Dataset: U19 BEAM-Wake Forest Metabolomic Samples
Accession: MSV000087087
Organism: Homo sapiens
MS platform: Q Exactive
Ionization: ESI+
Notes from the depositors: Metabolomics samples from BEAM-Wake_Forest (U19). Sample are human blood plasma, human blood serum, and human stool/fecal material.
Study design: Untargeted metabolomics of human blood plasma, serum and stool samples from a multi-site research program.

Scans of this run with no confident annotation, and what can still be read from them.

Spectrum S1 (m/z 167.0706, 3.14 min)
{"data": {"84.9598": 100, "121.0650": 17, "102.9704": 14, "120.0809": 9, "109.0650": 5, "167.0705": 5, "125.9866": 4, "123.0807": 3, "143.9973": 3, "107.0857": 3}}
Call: C9H11O3+; most likely C9H10O3 as [M+H]+. No structure assigned. Some main peaks are unassigned, so the spectrum may be mixed.

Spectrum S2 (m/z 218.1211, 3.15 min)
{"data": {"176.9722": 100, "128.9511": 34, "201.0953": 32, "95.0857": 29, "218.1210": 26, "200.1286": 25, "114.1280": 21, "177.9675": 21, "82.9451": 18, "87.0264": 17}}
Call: Composition C10H20NO2S+; not identified further. This scan alone may not settle the call. Some main peaks are unassigned, so the spectrum may be mixed.

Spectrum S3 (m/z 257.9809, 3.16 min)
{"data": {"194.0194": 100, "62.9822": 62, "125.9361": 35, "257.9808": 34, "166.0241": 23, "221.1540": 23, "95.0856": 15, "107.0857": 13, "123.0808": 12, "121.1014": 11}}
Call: No confident match or formula.

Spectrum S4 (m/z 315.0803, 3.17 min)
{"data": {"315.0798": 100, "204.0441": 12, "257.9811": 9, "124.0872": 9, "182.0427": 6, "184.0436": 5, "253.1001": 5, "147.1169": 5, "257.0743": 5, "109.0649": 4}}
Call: Tentative composition C10H16N2NaO8+. This scan alone may not settle the call.

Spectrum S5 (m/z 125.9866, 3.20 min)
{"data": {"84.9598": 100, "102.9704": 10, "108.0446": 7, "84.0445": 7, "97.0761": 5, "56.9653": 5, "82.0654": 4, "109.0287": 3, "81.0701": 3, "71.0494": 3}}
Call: Likely calcium adduct ion: CaC3H4NO2+. (p = 0.65)

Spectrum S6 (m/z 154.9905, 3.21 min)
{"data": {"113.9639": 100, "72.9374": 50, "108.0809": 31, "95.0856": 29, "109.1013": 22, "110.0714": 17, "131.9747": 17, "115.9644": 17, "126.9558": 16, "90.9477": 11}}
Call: Likely iron adduct ion: FeC4H7N2O+. (p = 0.97)

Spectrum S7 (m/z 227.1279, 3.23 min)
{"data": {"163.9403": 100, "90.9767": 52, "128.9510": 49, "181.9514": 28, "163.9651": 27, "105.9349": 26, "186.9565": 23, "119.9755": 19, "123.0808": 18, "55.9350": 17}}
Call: Composition C12H19O4+; not identified further. This scan alone may not settle the call. Some main peaks are unassigned, so the spectrum may be mixed.

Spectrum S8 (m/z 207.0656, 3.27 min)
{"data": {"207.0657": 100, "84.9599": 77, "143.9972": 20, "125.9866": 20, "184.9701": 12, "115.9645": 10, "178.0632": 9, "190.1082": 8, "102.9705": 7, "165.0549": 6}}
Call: Likely calcium adduct ion: CaC5H15N2O4+. (p = 0.60)
